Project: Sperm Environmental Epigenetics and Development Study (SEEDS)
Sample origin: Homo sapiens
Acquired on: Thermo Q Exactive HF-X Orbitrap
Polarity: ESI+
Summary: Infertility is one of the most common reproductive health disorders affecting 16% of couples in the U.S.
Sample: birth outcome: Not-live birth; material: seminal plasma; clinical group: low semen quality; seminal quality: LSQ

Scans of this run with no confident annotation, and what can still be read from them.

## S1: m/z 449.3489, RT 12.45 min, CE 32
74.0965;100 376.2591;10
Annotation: Candidate ion formulas, none certain: C25H45N4O3+ (score 0.75, explains 77%). Top candidate: [M+H]+ of C25H44N4O3. Assuming C25H45N4O3+: fragment formulas: 376.2591 C21H34N3O3+, 74.0965 C4H12N+. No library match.

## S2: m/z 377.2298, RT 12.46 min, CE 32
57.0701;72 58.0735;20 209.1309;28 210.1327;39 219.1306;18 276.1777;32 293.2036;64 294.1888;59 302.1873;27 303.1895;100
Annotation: Ion formula C20H34NaO5+; adduct and structure open. A better scan would help confirm this. The spectrum may be mixed.

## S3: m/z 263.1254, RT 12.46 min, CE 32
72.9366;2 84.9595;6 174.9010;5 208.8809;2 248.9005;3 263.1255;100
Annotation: Reads as inorganic or metal-containing ion. Estimated probability 0.80.

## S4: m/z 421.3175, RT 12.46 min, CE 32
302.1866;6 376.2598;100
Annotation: Losses from the precursor: C2H7N to 376.2598. Candidate ion formulas, none certain: C23H41N4O3+ (score 0.25, explains 50%). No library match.

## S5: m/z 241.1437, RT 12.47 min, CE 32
69.0701;24[C5H9+] 87.0805;74[C5H11O+] 105.0333;19[C7H5O+] 155.0700;39[C8H11O3+] 171.1165;29 181.1228;100[C11H17O2+] 183.9120;74 185.1324;31 199.1483;25 201.9220;29
Annotation: Tentative composition C13H21O4+. The call may need more than this one scan. Estimated probability 0.68.

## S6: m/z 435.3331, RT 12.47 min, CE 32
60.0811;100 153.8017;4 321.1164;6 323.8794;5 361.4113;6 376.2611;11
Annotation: Candidate ion formulas, none certain: C24H43N4O3+ (score 0.58, explains 59%). Top candidate: [M+H]+ of C24H42N4O3. Assuming C24H43N4O3+: peaks explained: 376.2611 C21H34N3O3+, 60.0811 C3H10N+. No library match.

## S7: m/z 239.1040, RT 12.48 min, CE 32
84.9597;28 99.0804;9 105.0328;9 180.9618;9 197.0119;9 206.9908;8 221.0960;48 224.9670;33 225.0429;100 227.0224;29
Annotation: Fragments with one fitting formula: 99.0804 C6H11O+. No confident formula. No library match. The spectrum may be mixed.

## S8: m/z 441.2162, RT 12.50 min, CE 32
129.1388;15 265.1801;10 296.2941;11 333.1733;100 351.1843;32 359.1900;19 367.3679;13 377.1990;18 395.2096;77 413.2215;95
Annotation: Losses from the precursor: CO to 413.2215. Fragments with one fitting formula: 129.1388 C7H17N2+. No confident formula. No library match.
